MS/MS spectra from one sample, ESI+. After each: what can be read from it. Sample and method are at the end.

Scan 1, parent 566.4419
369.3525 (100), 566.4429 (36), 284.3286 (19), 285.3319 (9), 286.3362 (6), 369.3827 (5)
Tentatively cholesteryl galactoside, CC(C)CCCC(C)C1CCC2C3CC=C4CC(OC5OC(CO)C(O)C(O)C5O)CCC4(C)C3CCC12C or a related isomer (C33H56O6, [M+NH4]+). This scan alone may not settle the call. Confidence 0.58. Eluted at 4.1 min.
Structure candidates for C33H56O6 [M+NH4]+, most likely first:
58% cholesteryl galactoside, CC(C)CCCC(C)C1CCC2C3CC=C4CC(OC5OC(CO)C(O)C(O)C5O)CCC4(C)C3CCC12C
42% something else
Annotated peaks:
369.3525 C27H45+
566.4429 C33H60NO6+ precursor

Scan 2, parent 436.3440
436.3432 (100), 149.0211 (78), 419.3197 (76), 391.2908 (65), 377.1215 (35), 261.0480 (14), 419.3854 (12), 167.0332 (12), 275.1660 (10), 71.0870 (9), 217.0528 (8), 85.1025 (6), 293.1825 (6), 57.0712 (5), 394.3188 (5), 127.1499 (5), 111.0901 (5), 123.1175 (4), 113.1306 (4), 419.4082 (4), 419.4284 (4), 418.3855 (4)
Composition C26H46NO4+; not identified further. This scan alone may not settle the call. Eluted at 4.9 min.

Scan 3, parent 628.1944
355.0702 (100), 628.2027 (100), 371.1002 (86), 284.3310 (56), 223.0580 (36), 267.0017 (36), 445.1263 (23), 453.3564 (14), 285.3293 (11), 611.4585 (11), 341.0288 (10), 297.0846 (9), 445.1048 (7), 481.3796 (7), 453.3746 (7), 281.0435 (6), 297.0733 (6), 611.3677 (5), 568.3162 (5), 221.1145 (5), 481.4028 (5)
Reads as siloxane background ion. This scan alone may not settle the call. Confidence 0.93. Eluted at 4.0 min.

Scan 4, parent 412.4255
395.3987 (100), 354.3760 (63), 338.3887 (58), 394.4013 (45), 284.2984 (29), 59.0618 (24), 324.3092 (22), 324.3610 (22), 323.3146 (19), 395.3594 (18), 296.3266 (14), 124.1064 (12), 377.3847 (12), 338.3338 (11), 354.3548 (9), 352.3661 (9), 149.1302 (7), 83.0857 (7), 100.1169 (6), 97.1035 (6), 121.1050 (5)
Neutral losses: NH3 to 395.3987, H2O + NH3 to 377.3847. Fragments with one fitting formula: 83.0857 C6H11+. Eluted at 4.9 min.

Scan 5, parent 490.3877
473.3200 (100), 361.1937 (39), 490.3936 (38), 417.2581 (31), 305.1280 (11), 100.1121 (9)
Best ion formula, uncertain: C30H52NO4+. This scan alone may not settle the call. Some main peaks are unassigned, so the spectrum may be mixed. Eluted at 4.9 min.

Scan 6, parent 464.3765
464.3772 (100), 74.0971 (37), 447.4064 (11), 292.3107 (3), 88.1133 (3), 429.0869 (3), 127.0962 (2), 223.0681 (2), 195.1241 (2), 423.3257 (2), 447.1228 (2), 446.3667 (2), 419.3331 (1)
Best ion formula, uncertain: C28H50NO4+. This scan alone may not settle the call. Confidence 0.73. Eluted at 4.4 min.
Annotated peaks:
74.0971 C4H12N+
88.1133 C5H14N+
464.3772 C28H50NO4+ precursor

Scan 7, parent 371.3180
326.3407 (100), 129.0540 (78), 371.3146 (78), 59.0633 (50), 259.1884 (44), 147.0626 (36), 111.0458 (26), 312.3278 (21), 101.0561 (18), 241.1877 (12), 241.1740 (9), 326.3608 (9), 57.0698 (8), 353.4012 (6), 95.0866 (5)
Best ion formula, uncertain: C22H43O4+. This scan alone may not settle the call. Eluted at 4.9 min.

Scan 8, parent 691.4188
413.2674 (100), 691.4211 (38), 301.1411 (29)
Best ion formula, uncertain: C40H60NaO8+. This scan alone may not settle the call. Confidence 0.87. Eluted at 4.3 min.

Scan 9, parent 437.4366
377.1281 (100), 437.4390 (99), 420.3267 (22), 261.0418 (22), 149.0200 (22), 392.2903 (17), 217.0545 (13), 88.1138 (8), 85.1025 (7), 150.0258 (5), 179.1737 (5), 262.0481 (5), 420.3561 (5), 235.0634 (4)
Best ion formula, uncertain: C29H57O2+. This ion alone may not settle the call. Eluted at 4.8 min.

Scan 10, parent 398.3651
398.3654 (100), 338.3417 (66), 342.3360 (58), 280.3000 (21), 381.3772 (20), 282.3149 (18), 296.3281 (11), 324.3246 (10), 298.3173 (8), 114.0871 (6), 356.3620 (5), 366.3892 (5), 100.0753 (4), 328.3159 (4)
Ion C24H48NO3+, likely [M+H]+ of C24H47NO3; structure open. Confidence 0.81. Eluted at 4.9 min.
Annotated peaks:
100.0753 C5H10NO+
280.3000 C19H38N+
282.3149 C19H40N+
324.3246 C21H42NO+ (C3H6O2 lost)
338.3417 C22H44NO+ (C2H4O2 lost)
342.3360 C21H44NO2+ (C3H4O lost)
398.3654 C24H48NO3+ precursor

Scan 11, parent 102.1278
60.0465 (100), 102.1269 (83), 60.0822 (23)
Best ion formula, uncertain: C6H16N+. Eluted at 4.8 min.

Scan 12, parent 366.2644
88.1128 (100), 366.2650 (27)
Best ion formula, uncertain: C21H36NO4+. This scan alone may not settle the call. Confidence 0.82. Eluted at 4.9 min.
Annotated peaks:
88.1128 C5H14N+
366.2650 C21H36NO4+ precursor

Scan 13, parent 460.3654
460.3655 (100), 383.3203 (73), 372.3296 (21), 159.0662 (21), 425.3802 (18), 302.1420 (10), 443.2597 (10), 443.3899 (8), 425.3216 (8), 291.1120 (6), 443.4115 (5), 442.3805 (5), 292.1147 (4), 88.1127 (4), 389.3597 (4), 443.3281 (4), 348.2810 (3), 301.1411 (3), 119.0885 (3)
Best ion formula, uncertain: C25H50NO6+. Eluted at 4.8 min.

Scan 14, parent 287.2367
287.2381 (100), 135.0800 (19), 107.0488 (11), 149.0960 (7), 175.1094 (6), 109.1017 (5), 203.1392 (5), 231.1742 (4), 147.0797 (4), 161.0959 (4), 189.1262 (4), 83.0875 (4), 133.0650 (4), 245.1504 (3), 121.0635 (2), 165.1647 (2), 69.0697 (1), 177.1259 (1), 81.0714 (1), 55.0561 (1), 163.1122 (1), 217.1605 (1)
Ion C20H31O+, likely [M+H]+ of C20H30O; structure open. Confidence 0.86. Eluted at 4.6 min.
Annotated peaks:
69.0697 C5H9+
107.0488 C7H7O+
109.1017 C8H13+
121.0635 C8H9O+
133.0650 C9H9O+
135.0800 C9H11O+
147.0797 C10H11O+
149.0960 C10H13O+
161.0959 C11H13O+
163.1122 C11H15O+
165.1647 C12H21+
189.1262 C13H17O+ (C7H14 lost)
231.1742 C16H23O+ (C4H8 lost)
287.2381 C20H31O+ precursor

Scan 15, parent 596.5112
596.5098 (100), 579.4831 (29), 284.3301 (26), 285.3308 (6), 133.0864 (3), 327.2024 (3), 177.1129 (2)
Best ion formula, uncertain: C32H70NO8+. Confidence 0.80. Eluted at 4.4 min.
Annotated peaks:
284.3301 C19H42N+
327.2024 C14H31O8+
579.4831 C32H67O8+ (NH3 lost)
596.5098 C32H70NO8+ precursor

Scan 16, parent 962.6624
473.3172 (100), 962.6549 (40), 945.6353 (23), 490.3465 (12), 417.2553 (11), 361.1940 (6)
Best ion formula, uncertain: C58H94NO6P2+. This ion alone may not settle the call. Confidence 0.67. Eluted at 4.7 min.
Annotated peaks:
945.6353 C58H91O6P2+ (NH3 lost)
962.6549 C58H94NO6P2+ precursor

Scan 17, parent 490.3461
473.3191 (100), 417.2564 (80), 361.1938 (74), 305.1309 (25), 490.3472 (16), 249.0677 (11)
Best ion formula, uncertain: C29H49NO3P+. Class: Benzene and substituted derivatives. Confidence 0.78. Eluted at 4.6 min.
Structure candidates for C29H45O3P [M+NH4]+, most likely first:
30% bis(2,4-ditert-butylphenyl) methyl phosphite, COP(Oc1ccc(C(C)(C)C)cc1C(C)(C)C)Oc1ccc(C(C)(C)C)cc1C(C)(C)C
11% CC(C)(C)c1ccc(OP(C)(=O)Oc2ccc(C(C)(C)C)cc2C(C)(C)C)c(C(C)(C)C)c1
59% something else
Annotated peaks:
249.0677 C13H14O3P+
305.1309 C17H22O3P+
361.1938 C21H30O3P+
417.2564 C25H38O3P+ (C4H11N lost)
473.3191 C29H46O3P+ (NH3 lost)
490.3472 C29H49NO3P+ precursor

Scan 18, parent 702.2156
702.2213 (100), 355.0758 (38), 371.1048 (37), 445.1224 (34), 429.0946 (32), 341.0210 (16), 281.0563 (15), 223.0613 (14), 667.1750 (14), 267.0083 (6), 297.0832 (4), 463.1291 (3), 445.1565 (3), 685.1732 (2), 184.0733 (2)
Reads as siloxane background ion. Confidence 0.95. Eluted at 4.8 min.

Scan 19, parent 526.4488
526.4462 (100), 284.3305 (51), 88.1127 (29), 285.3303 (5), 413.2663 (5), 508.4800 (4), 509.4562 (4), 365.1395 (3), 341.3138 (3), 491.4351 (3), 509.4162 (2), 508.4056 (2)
Candidate ion formulas, none certain: C31H60NO5+ (40% of fragment height). Fragments with one fitting formula: 88.1127 C5H14N+. Eluted at 4.0 min.

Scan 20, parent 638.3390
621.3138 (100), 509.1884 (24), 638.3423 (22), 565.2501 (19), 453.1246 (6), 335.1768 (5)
Best ion formula, uncertain: C33H54NO7P2+. Confidence 0.59. Eluted at 4.7 min.
Structure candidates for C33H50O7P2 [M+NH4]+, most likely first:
39% CC(C)(C)c1ccc(OP2OCC3(CO2)COP(=O)(Oc2ccc(C(C)(C)C)cc2C(C)(C)C)OC3)c(C(C)(C)C)c1
61% something else
Annotated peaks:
453.1246 C21H27O7P2+
509.1884 C25H35O7P2+
565.2501 C29H43O7P2+ (C4H11N lost)
621.3138 C33H51O7P2+ (NH3 lost)
638.3423 C33H54NO7P2+ precursor

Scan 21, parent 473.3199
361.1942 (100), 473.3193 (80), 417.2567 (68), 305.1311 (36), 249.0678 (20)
Best ion formula, uncertain: C29H46O3P+. Class: Benzene and substituted derivatives. Confidence 0.72. Eluted at 4.6 min.
Structure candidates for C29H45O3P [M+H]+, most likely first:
30% CC(C)(C)c1ccc(OP(C)(=O)Oc2ccc(C(C)(C)C)cc2C(C)(C)C)c(C(C)(C)C)c1
11% bis(2,4-ditert-butylphenyl) methyl phosphite, COP(Oc1ccc(C(C)(C)C)cc1C(C)(C)C)Oc1ccc(C(C)(C)C)cc1C(C)(C)C
4% Cc1cc(C(C)(C)C)c(OP(O)Oc2ccc(C(C)(C)C)cc2C(C)(C)C)c(C(C)(C)C)c1
3% Cc1cc(C(C)(C)C)cc(C(C)(C)C)c1OP(O)Oc1ccc(C(C)(C)C)cc1C(C)(C)C
52% something else
Annotated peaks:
305.1311 C17H22O3P+
361.1942 C21H30O3P+
417.2567 C25H38O3P+ (C4H8 lost)
473.3193 C29H46O3P+ precursor

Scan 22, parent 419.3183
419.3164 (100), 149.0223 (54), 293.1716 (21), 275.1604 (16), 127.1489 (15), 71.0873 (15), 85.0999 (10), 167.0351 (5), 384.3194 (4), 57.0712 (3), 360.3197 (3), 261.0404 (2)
Ion C26H43O4+, likely [M+H]+ of C26H42O4; structure open. Class: Benzene and substituted derivatives. This scan alone may not settle the call. Confidence 0.76. Eluted at 4.4 min.
Structure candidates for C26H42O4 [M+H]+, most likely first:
12% Diisononyl phthalate, CC(C)CCCCCCOC(=O)c1ccccc1C(=O)OCCCCCCC(C)C
11% 2-(15-methylheptadecoxycarbonyl)benzoic acid, CCC(C)CCCCCCCCCCCCCCOC(=O)c1ccccc1C(=O)O
8% 2-(16-methylheptadecoxycarbonyl)benzoic acid, CC(C)CCCCCCCCCCCCCCCOC(=O)c1ccccc1C(=O)O
6% bis(4,5-dimethylheptyl) benzene-1,2-dicarboxylate, CCC(C)C(C)CCCOC(=O)c1ccccc1C(=O)OCCCC(C)C(C)CC
4% CCCCCCCCCCCCOC(=O)c1ccccc1C(=O)OC(C)C(C)(C)C
59% something else
Annotated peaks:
85.0999 C6H13+
127.1489 C9H19+
149.0223 C8H5O3+
167.0351 C8H7O4+
419.3164 C26H43O4+ precursor

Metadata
Organism: Mus musculus
Time: 24 weeks of age
Treatment: high-fat diet plus streptozotocin
Strain: C57BL/6
Material: dorsal root ganglia
Study: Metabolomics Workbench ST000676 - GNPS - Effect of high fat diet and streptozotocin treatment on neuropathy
